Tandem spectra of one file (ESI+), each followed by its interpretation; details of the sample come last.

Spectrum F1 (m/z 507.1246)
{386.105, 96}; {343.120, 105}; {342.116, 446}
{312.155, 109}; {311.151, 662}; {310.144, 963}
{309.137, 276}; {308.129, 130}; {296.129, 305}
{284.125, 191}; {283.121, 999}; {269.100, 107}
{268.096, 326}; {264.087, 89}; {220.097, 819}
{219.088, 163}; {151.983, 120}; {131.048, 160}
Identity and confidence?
Reads as metal adduct ion. Elutes at 443 s.

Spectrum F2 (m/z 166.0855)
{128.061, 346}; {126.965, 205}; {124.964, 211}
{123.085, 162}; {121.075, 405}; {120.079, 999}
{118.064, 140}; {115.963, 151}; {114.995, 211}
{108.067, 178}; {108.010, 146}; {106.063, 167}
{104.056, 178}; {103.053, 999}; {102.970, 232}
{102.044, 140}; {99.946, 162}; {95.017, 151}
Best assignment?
Ion C9H12NO2+, likely [M+H]+ of C9H11NO2; structure open. Much of the strong signal is not assigned to this ion. Elutes at 449 s.

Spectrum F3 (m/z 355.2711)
{355.271, 999} [precursor]; {338.243, 187} [C18H32N3O3+ (NH3 lost)]; {297.227, 79}
{296.223, 213}; {252.230, 97} [C16H30NO+ (C2H5N3O2 lost)]; {175.119, 581} [C6H15N4O2+ (C12H20O lost)]
{163.148, 184} [C12H19+ (C6H16N4O3 lost)]; {158.093, 585}; {130.096, 170} [C5H12N3O+]
{121.100, 203} [C9H13+]; {116.069, 674} [C5H10NO2+]; {115.086, 282} [C5H11N2O+]
{114.101, 128} [C5H12N3+]; {113.069, 91} [C5H9N2O+]; {112.085, 355} [C5H10N3+]
{107.085, 114} [C8H11+]; {97.063, 145} [C6H9O+]; {95.084, 140} [C7H11+]
Identity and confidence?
Ion C18H35N4O3+, likely [M+H]+ of C18H34N4O3; structure open. Likely class: Carboxylic acids and derivatives. This scan alone may not settle the call. Elutes at 451 s.

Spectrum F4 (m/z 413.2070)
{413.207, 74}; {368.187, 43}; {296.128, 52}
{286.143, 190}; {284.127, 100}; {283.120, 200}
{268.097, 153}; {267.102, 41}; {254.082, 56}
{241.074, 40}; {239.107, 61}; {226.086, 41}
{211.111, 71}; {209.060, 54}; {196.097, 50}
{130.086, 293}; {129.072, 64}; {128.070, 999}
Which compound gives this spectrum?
Formula candidates: C20H33N2O5S+, score 0.37; C23H29N2O5+, score 0.17. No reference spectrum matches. Elutes at 453 s.

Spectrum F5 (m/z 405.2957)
{388.287, 101}; {387.285, 388} [C20H39N2O5+ (H2O lost)]; {327.272, 183}
{326.269, 999} [C19H36NO3+ (CH5NO3 lost)]; {309.261, 91}; {308.259, 493} [C19H34NO2+ (CH7NO4 lost)]
{281.266, 79}; {280.264, 434} [C18H34NO+ (C2H7NO5 lost)]; {279.232, 98} [C18H31O2+ (C2H10N2O4 lost)]
{264.269, 64} [C18H34N+ (C2H7NO6 lost)]; {262.253, 333} [C18H32N+ (C2H9NO6 lost)]; {135.116, 62} [C10H15+]
{119.085, 56} [C9H11+]; {109.100, 97} [C8H13+]; {107.084, 56} [C8H11+]
{104.033, 131} [C3H6NO3+]; {100.037, 58} [C4H6NO2+]; {95.084, 141} [C7H11+]
Which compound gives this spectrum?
Ion C20H41N2O6+, likely [M+H]+ of C20H40N2O6; structure open. Elutes at 458 s.

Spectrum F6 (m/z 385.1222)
{385.122, 999} [precursor]; {368.095, 160} [C20H18NO4S+ (NH3 lost)]; {367.107, 84} [C20H19N2O3S+ (H2O lost)]
{342.136, 53}; {341.132, 327} [C19H21N2O2S+ (CO2 lost)]; {340.104, 62}
{339.121, 65}; {324.101, 96} [C19H18NO2S+ (CH3NO2 lost)]; {296.106, 65} [C18H18NOS+ (C2H3NO3 lost)]
{265.106, 60}; {250.087, 99}; {248.110, 56} [C14H18NOS+ (C6H3NO3 lost)]
{228.047, 97} [C13H10NOS+ (C7H11NO3 lost)]; {220.045, 65}; {205.019, 52}
{147.026, 257} [C9H7S+]; {131.086, 60}; {131.049, 57} [C9H7O+]
Identity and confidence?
Best ion formula, uncertain: C20H21N2O4S+. Elutes at 459 s.

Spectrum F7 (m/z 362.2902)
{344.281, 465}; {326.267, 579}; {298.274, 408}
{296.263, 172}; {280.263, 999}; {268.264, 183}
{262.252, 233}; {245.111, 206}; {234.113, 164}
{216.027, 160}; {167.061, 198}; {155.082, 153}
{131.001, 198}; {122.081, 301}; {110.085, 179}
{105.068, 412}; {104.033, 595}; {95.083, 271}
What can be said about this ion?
Neutral losses: H2O to 344.281, 2 H2O to 326.267, CH2O2 + H2O to 298.274. Formula candidates: C19H40NO5+, score 0.80. Top candidate: [M+H]+ of C19H39NO5. Under C19H40NO5+: assigned ions: 344.281 C19H38NO4+, 326.267 C19H36NO3+, 298.274 C18H36NO2+, 280.263 C18H34NO+, 268.264 C17H34NO+, 262.252 C18H32N+, 122.081 C4H12NO3+, 105.068 C8H9+, 104.033 C3H6NO3+, 95.083 C7H11+. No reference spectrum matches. Elutes at 460 s.

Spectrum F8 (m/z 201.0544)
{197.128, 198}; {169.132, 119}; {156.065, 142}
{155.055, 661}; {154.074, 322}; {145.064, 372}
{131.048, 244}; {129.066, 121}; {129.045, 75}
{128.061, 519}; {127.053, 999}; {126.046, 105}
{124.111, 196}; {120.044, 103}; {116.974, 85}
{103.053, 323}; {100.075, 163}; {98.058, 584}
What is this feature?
Best ion formula, uncertain: C12H9O3+. This spectrum alone may not be enough to confirm it. Much of the strong signal is not assigned to this ion. Elutes at 462 s.

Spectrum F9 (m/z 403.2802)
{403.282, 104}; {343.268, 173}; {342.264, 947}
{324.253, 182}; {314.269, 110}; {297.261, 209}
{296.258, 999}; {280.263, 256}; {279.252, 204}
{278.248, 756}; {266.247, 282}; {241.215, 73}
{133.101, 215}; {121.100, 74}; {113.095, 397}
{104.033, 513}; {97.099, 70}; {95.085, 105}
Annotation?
Fragments with one fitting formula: 104.033 C3H6NO3+, 97.099 C7H13+. No confident formula. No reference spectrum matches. Elutes at 465 s.

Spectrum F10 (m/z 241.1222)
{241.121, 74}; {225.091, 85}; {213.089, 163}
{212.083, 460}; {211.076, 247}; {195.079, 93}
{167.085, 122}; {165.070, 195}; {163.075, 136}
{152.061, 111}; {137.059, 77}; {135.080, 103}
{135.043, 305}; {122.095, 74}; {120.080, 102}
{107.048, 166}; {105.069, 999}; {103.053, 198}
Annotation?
Neutral losses: C2H4 to 213.089, C6H6 to 163.075. Formula candidates: C16H17O2+, score 0.81. Under C16H17O2+: assigned ions: 225.091 C15H13O2+, 213.089 C14H13O2+, 211.076 C14H11O2+, 195.079 C14H11O+, 167.085 C13H11+, 165.070 C13H9+, 163.075 C10H11O2+, 137.059 C8H9O2+, 135.080 C9H11O+, 135.043 C8H7O2+, 107.048 C7H7O+, 105.069 C8H9+, 103.053 C8H7+. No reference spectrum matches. Elutes at 490 s.

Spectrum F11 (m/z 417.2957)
{417.296, 236} [precursor]; {357.282, 181}; {356.279, 999} [C20H38NO4+ (CH3NO2 lost)]
{338.268, 386} [C20H36NO3+ (CH5NO3 lost)]; {320.258, 119} [C20H34NO2+ (CH7NO4 lost)]; {311.277, 180}
{310.274, 822} [C19H36NO2+ (C2H5NO4 lost)]; {309.244, 200}; {294.278, 253} [C19H36NO+ (C2H5NO5 lost)]
{293.266, 308}; {292.261, 746} [C19H34NO+ (C2H7NO5 lost)]; {149.023, 375} [C8H5O3+]
{135.114, 155} [C10H15+]; {123.116, 116} [C9H15+]; {121.098, 126} [C4H13N2O2+]
{109.100, 862} [C8H13+]; {104.033, 416} [C3H6NO3+]; {97.100, 134} [C7H13+]
Which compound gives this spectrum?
Ion C21H41N2O6+, likely [M+H]+ of C21H40N2O6; structure open. Elutes at 493 s.

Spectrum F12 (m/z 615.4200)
{615.422, 179} [precursor]; {587.427, 165} [C32H55N6O4+ (CO lost)]; {503.342, 148}
{502.338, 235}; {474.342, 147}; {390.257, 126}
{389.255, 639} [C21H33N4O3+]; {344.231, 149} [C20H30N3O2+]; {340.259, 317}
{316.238, 91} [C19H30N3O+]; {277.172, 95}; {276.171, 801}
{248.175, 755} [C14H22N3O+]; {228.178, 139}; {227.176, 999}
{203.154, 156} [C13H19N2+]; {199.180, 518} [C11H23N2O+]; {135.091, 885} [C8H11N2+]
Annotation?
Likely GameXPeptide F, CC(C)CC1NC(=O)C(Cc2ccc(N)cc2)NC(=O)C(CC(C)C)NC(=O)C(CC(C)C)NC(=O)C(CC(C)C)NC1=O or a close isomer (C33H54N6O5, [M+H]+). Elutes at 508 s.
Possible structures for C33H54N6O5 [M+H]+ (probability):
  0.73 GameXPeptide F, CC(C)CC1NC(=O)C(Cc2ccc(N)cc2)NC(=O)C(CC(C)C)NC(=O)C(CC(C)C)NC(=O)C(CC(C)C)NC1=O
  0.27 other

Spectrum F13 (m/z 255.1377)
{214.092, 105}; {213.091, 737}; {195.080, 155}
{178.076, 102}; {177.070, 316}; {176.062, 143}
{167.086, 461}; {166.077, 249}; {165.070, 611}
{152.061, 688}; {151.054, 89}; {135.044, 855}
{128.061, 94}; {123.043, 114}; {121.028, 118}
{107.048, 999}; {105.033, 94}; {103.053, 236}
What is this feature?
Likely calcium adduct ion: CaC14H24Na+. Elutes at 525 s.

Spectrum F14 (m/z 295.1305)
{281.139, 213}; {280.135, 138}; {279.137, 116}
{266.118, 304}; {237.090, 235}; {236.083, 166}
{213.094, 122}; {206.113, 86}; {205.110, 519}
{195.078, 127}; {191.087, 151}; {190.086, 867} [C11H12NO2+ (C3H7NO3 lost)]
{167.086, 129} [C13H11+ (CH8N2O5 lost)]; {166.085, 152} [C9H12NO2+ (C5H7NO3 lost)]; {162.091, 99} [C10H12NO+ (C4H7NO4 lost)]
{162.055, 112} [C9H8NO2+ (C5H11NO3 lost)]; {135.044, 90} [C8H7O2+ (C6H12N2O3 lost)]; {120.080, 999}
What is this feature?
Ion C14H19N2O5+, likely [M+H]+ of C14H18N2O5; structure open. Likely class: Carboxylic acids and derivatives. This scan alone may not settle the call. Elutes at 529 s.

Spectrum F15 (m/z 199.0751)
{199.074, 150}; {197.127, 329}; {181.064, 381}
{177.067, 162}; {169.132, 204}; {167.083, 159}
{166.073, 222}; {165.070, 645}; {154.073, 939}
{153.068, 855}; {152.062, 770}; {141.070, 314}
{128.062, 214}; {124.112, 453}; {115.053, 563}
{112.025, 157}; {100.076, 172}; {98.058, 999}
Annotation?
Best ion formula, uncertain: C13H11O2+. This scan alone may not settle the call. Much of the strong signal is not assigned to this ion. Elutes at 530 s.

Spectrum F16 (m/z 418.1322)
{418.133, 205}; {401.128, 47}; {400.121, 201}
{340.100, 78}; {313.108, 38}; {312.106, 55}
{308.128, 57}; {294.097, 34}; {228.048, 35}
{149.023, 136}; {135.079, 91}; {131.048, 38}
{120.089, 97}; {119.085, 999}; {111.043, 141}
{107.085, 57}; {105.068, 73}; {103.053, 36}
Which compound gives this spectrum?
Neutral losses: H2O to 400.121. Fragments with one fitting formula: 107.085 C8H11+. Formula candidates: C21H21N3NaO5+, score 0.38; C21H25ClN3O2S+, score 0.10. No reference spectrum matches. Elutes at 533 s.

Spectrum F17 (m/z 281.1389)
{226.253, 130}; {209.021, 109}; {208.882, 112}
{201.045, 262}; {150.038, 106}; {146.973, 144}
{135.079, 999} [C9H11O+ (C6H10O4 lost)]; {131.000, 118}; {119.083, 147} [C9H11+ (C6H10O5 lost)]
{111.081, 127} [C7H11O+ (C8H10O4 lost)]; {110.044, 106}; {109.100, 130} [C8H13+ (C7H8O5 lost)]
{108.087, 115}; {107.085, 557} [C8H11+ (C7H10O5 lost)]; {103.053, 203} [C8H7+ (C7H14O5 lost)]
{102.946, 171}; {98.974, 224}; {95.083, 139} [C7H11+ (C8H10O5 lost)]
Which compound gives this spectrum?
Best ion formula, uncertain: C15H21O5+. This spectrum alone may not be enough to confirm it. Elutes at 547 s.

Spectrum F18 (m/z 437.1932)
{437.193, 999} [precursor]; {378.148, 15}; {334.248, 12}
{303.119, 140}; {298.268, 12}; {298.243, 18}
{297.244, 54}; {266.248, 12}; {259.093, 18}
{229.090, 15}; {211.142, 12}; {166.041, 23}
{144.027, 12}; {140.024, 12}; {135.081, 26} [C9H11O+]
{128.047, 12}; {119.084, 17}; {107.085, 21} [C8H11+]
What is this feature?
Ion C24H30NaO6+, likely [M+Na]+ of C24H30O6; structure open. This scan alone may not settle the call. Elutes at 561 s.
Possible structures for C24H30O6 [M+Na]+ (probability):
  0.19 Dimethyldibenzylidene sorbitol, Cc1ccc(C2OC3COC(c4ccc(C)c(C)c4)OC3C(C(O)CO)O2)cc1C
  0.04 CCc1ccc(C2OC3COC(c4ccc(CC)cc4)OC3C(C(O)CO)O2)cc1
  0.04 Cc1ccc(C2OC3COC(c4ccc(C)cc4C)OC3C(C(O)CO)O2)c(C)c1
  0.03 Cc1ccc(C2OCC(C3OC(c4ccc(C)c(C)c4)OC3C(O)CO)O2)cc1C
  0.70 other

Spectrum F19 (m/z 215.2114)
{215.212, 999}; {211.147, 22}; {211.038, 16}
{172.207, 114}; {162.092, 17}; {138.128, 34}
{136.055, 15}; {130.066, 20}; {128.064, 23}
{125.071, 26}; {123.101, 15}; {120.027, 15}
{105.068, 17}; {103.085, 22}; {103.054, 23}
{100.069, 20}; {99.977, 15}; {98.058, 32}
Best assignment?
Neutral losses: HNCO to 172.207. Fragments with one fitting formula: 103.085 C4H11N2O+. No confident formula. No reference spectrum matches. Elutes at 564 s.

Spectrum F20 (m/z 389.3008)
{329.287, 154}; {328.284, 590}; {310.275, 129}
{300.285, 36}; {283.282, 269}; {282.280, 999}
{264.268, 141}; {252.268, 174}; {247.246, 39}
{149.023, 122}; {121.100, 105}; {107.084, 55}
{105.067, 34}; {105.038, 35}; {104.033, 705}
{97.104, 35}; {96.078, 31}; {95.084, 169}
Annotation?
Fragments with one fitting formula: 104.033 C3H6NO3+. Formula candidates: C20H41N2O5+, score 0.09. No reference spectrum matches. Elutes at 582 s.

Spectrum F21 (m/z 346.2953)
{346.295, 135} [precursor]; {329.288, 53}; {328.284, 300} [C19H38NO3+ (H2O lost)]
{310.273, 131} [C19H36NO2+ (2 H2O lost)]; {301.293, 71}; {300.290, 519} [C18H38NO2+ (CH2O2 lost)]
{283.283, 201}; {282.279, 999} [C18H36NO+ (CH2O2 + H2O lost)]; {270.279, 192} [C17H36NO+ (C2H4O3 lost)]
{265.272, 54}; {264.269, 199} [C18H34N+ (CH6O4 lost)]; {254.283, 96} [C17H36N+ (C2H4O4 lost)]
{252.269, 168} [C17H34N+ (C2H6O4 lost)]; {109.100, 86} [C8H13+]; {107.084, 71} [C8H11+]
{104.033, 511} [C3H6NO3+]; {97.099, 86} [C7H13+]; {95.085, 178} [C7H11+]
Identity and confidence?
Best ion formula, uncertain: C19H40NO4+. This scan alone may not settle the call. Elutes at 584 s.

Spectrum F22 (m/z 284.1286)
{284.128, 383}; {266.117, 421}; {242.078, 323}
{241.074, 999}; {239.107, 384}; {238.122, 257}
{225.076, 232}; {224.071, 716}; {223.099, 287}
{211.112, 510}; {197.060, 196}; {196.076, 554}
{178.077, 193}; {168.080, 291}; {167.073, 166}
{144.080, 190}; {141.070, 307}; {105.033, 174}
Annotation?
Neutral losses: H2O to 266.117, CH3NO to 239.107, CH2O2 to 238.122. Formula candidates: C17H18NO3+, score 0.73; C14H22NO3S+, score 0.26. Top candidate: [M+H]+ of C17H17NO3. Under C17H18NO3+: fragment formulas: 266.117 C17H16NO2+, 239.107 C16H15O2+, 238.122 C16H16NO+, 224.071 C14H10NO2+, 211.112 C15H15O+, 197.060 C13H9O2+, 196.076 C13H10NO+, 168.080 C12H10N+, 144.080 C10H10N+, 141.070 C11H9+, 105.033 C7H5O+. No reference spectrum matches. Elutes at 607 s.

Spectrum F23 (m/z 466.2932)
{466.296, 63}; {448.276, 30}; {405.240, 22}
{329.112, 22}; {327.282, 40}; {326.276, 213}
{325.274, 999} [C20H37O3+ (C2H8NO4P lost)]; {295.682, 24}; {294.280, 131} [C19H36NO+ (C3H9O6P lost)]
{251.237, 22}; {216.062, 65}; {173.023, 23}
{155.011, 48}; {135.117, 36}; {124.016, 37}
{121.101, 24}; {97.099, 77} [C7H13+]; {95.084, 60} [C7H11+]
What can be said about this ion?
A weak lead: LPE 17:1, C22H44NO7P, [M+H]+. Elutes at 617 s.

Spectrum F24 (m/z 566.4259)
{566.427, 99} [precursor]; {539.438, 29}; {538.434, 75} [C29H56N5O4+ (CO lost)]
{521.406, 27}; {454.347, 83}; {453.343, 239}
{425.348, 104}; {408.326, 38}; {341.261, 95}
{340.259, 542} [C18H34N3O3+]; {322.251, 29}; {295.238, 81}
{267.245, 105}; {228.179, 109}; {227.175, 999}
{200.182, 75}; {199.181, 506} [C11H23N2O+]; {154.159, 41} [C10H20N+]
Best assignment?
Tentatively Viscumamide, CCC(C)C1NC(=O)C(CC(C)C)NC(=O)C(C(C)CC)NC(=O)C(CC(C)C)NC(=O)C(CC(C)C)NC1=O or a related isomer (C30H55N5O5, [M+H]+). Likely class: Carboxylic acids and derivatives. Elutes at 633 s.
Possible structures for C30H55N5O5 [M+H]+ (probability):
  0.19 CC(C)CC1NC(=O)C(CC(C)C)NC(=O)C(CC(C)C)NC(=O)C(CC(C)C)NC(=O)C(CC(C)C)NC1=O
  0.13 Viscumamide, CCC(C)C1NC(=O)C(CC(C)C)NC(=O)C(C(C)CC)NC(=O)C(CC(C)C)NC(=O)C(CC(C)C)NC1=O
  0.07 Clavatustide C, CCC(C)C1NC(=O)C(CC(C)C)NC(=O)C(CC(C)C)NC(=O)C(CC(C)C)NC(=O)C(C(C)CC)NC1=O
  0.07 Cyclo-(L-Ile-Leu-Leu-Leu-Leu), CCC(C)C1NC(=O)C(CC(C)C)NC(=O)C(CC(C)C)NC(=O)C(CC(C)C)NC(=O)C(CC(C)C)NC1=O
  0.54 other

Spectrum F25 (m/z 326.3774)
{326.378, 999} [precursor]; {324.269, 6}; {316.203, 6}
{279.038, 8}; {221.154, 6}; {187.225, 32}
{186.222, 211} [C12H28N+ (C10H20 lost)]; {186.129, 6}; {185.211, 10}
{184.207, 20} [C12H26N+ (C10H22 lost)]; {138.048, 6}; {135.139, 6}
{132.956, 8}; {130.999, 9}; {121.102, 6}
{121.063, 7}; {111.114, 5}; {109.098, 7}
Best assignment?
Likely Didecyl-dimethylammonium, CCCCCCCCCC[N+](C)(C)CCCCCCCCCC or a close isomer (C22H48N, [M]+). This scan alone may not settle the call. Elutes at 660 s.
Possible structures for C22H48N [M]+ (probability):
  0.31 Didecyl-dimethylammonium, CCCCCCCCCC[N+](C)(C)CCCCCCCCCC
  0.69 other

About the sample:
Sample origin: Photorhabdus or Xenorhabdus
MS platform: impact
Preparation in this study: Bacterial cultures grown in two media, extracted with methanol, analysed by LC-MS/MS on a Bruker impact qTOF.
Method: Bruker impact qTOF LC-MS/MS
Material: bacterial culture extract
Extract: methanol
Title: PhotoXeno Thai screen
